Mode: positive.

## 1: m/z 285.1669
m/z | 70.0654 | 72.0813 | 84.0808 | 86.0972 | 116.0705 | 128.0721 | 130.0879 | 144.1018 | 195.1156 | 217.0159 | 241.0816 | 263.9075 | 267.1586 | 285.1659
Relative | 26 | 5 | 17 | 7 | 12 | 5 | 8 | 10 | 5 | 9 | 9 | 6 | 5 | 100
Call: Low-mass fragments fit 86.0972 C5H12N+, 84.0808 C5H10N+, 72.0813 C4H10N+, 70.0654 C4H8N+. Possible markers: 86.0972 (leucine or isoleucine immonium), 84.0808 (lysine or pipecolate immonium), 70.0654 (proline immonium). No formula scored well. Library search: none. Elutes at 1.0 min.

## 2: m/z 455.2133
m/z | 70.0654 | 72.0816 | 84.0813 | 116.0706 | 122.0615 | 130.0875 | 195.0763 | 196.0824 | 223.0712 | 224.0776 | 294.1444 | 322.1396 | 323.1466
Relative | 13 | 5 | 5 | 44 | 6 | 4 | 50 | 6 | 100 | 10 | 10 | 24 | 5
ion | C4H8N+ | C4H10N+ | C5H10N+ | C5H10NO2+ | - | - | C9H11N2O3+ | - | C10H11N2O4+ | C7H14NO7+ | C14H20N3O4+ | C15H20N3O5+ | -
Call: Tentative composition C20H31N4O8+. The call may need more than this one scan. (p = 0.69). Elutes at 1.0 min.

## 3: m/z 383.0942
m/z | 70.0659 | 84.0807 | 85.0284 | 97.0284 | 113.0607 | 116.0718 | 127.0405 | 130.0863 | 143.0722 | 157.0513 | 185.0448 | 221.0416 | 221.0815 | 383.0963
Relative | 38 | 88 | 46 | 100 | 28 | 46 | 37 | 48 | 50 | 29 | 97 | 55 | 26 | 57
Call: Neutral losses: C6H10O5 to 221.0416. Low-mass fragments fit 113.0607 C6H9O2+, 85.0284 C4H5O2+, 84.0807 C5H10N+, 70.0659 C4H8N+. Possible markers: 84.0807 (lysine or pipecolate immonium), 70.0659 (proline immonium). No formula scored well. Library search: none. Elutes at 1.0 min.

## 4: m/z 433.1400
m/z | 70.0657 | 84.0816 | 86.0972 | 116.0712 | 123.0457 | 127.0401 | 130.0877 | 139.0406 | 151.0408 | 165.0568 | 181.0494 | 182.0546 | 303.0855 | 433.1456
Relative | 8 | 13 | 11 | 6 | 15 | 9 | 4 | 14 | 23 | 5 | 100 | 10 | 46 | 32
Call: Low-mass fragments fit 116.0712 C5H10NO2+, 86.0972 C5H12N+, 84.0816 C5H10N+, 70.0657 C4H8N+. No formula scored well. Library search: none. Elutes at 1.0 min.

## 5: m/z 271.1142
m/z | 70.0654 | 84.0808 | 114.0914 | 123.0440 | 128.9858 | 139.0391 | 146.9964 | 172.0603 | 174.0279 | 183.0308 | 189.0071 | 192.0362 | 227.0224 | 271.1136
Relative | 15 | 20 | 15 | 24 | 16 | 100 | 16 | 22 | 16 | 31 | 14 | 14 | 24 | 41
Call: Low-mass fragments fit 70.0654 C4H8N+. Possible markers: 70.0654 (proline immonium). No formula scored well. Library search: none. Elutes at 1.0 min.

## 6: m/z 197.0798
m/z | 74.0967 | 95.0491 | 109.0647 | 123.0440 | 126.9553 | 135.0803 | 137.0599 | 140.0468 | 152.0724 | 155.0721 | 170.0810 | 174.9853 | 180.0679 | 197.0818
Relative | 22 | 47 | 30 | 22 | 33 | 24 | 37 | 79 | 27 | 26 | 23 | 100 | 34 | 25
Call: Neutral losses: C2H4O2 to 137.0599. No formula scored well. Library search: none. Elutes at 1.0 min.

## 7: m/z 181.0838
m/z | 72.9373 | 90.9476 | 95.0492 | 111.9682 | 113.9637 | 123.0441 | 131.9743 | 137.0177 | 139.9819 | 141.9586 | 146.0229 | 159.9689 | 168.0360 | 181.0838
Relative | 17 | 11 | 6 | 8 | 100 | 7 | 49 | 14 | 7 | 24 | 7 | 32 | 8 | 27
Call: Likely inorganic or metal-containing ion. (p = 0.80). Elutes at 1.0 min.

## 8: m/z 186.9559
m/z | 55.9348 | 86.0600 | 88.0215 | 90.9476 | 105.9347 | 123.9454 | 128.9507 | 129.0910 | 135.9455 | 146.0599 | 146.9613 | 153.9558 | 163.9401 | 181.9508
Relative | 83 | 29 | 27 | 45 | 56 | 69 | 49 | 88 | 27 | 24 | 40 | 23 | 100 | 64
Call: Likely inorganic or metal-containing ion. (p = 0.80). Elutes at 1.0 min.

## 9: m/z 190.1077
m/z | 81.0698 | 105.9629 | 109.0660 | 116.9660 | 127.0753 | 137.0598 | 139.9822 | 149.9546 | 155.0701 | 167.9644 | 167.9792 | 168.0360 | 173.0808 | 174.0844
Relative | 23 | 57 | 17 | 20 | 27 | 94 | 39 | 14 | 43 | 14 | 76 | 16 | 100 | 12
ion | C6H9+ | - | - | - | C7H11O2+ loss of CH5NO2 | C8H9O2+ loss of 2 H2O + NH3 | - | - | C8H11O3+ loss of H2O + NH3 | - | - | - | C8H13O4+ loss of NH3 | -
Call: Ion C8H16NO4+, likely [M+NH4]+ of C8H12O4; structure open. This scan alone may not settle the call. (p = 0.92). Elutes at 1.0 min.

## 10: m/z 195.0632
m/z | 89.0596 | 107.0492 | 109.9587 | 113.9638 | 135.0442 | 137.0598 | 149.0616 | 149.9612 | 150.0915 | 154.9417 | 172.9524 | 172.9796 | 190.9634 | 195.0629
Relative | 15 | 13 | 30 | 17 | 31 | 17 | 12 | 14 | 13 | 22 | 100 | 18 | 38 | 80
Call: Tentative composition C8H12NaO4+. This ion alone may not settle the call. Elutes at 1.0 min.

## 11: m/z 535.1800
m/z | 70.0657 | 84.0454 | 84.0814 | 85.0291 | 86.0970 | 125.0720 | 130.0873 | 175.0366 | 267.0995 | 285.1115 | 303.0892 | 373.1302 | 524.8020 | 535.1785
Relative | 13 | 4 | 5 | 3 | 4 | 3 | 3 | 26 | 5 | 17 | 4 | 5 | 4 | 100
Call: Low-mass fragments fit 130.0873 C6H12NO2+, 125.0720 C6H9N2O+, 86.0970 C5H12N+, 85.0291 C4H5O2+, 84.0814 C5H10N+, 84.0454 C4H6NO+, 70.0657 C4H8N+. Possible markers: 84.0814 (lysine or pipecolate immonium), 70.0657 (proline immonium). No formula scored well. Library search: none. Elutes at 1.0 min.

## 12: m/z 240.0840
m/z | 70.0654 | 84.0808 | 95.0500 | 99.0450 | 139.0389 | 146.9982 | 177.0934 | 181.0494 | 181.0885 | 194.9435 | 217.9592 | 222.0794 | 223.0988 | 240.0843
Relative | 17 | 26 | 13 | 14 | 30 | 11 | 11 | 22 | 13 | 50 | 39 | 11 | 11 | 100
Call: Ion formula C9H15NNaO5+; adduct and structure open. This ion alone may not settle the call. Elutes at 1.0 min.

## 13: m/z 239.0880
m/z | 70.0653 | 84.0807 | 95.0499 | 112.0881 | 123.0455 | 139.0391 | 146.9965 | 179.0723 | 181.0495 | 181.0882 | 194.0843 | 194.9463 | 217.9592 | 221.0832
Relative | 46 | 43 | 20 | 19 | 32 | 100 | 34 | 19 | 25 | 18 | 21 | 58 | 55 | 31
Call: Low-mass fragments fit 95.0499 C6H7O+. No formula scored well. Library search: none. Elutes at 1.0 min.

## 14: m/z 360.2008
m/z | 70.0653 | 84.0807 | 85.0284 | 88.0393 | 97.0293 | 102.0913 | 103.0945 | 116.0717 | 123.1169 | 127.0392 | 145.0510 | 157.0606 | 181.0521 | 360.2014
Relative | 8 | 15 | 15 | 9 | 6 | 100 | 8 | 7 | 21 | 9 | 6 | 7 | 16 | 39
ion | C4H8N+ | C5H10N+ | C4H5O2+ | C3H6NO2+ | C5H5O2+ | C5H12NO+ | - | - | C9H15+ | C6H7O3+ | - | - | C12H7NO+• | precursor
Call: Ion C17H30NO7+, likely [M+H]+ of C17H29NO7; structure open. This scan alone may not settle the call. (p = 0.84). Elutes at 0.9 min.
Possible structures for C17H29NO7 [M+H]+ (probability): 0.11 CC1(C)CC(OC(=O)CC(CC(=O)O)C(=O)O)CC(C)(C)N1CCO (in silico); 0.89 none of these

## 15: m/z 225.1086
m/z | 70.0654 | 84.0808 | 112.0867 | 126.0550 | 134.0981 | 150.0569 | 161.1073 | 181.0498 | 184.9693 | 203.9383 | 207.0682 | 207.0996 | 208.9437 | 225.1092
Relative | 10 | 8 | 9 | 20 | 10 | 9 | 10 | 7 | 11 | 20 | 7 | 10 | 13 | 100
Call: No formula scored well. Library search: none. Elutes at 1.1 min.

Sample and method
Source: Homo sapiens
Acquired on: Q Exactive
Preparation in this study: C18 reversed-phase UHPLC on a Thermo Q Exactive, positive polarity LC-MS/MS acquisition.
Material: feces
Method: C18 RP-UHPLC, positive mode, Q Exactive
Data set: ONR HumanStudy
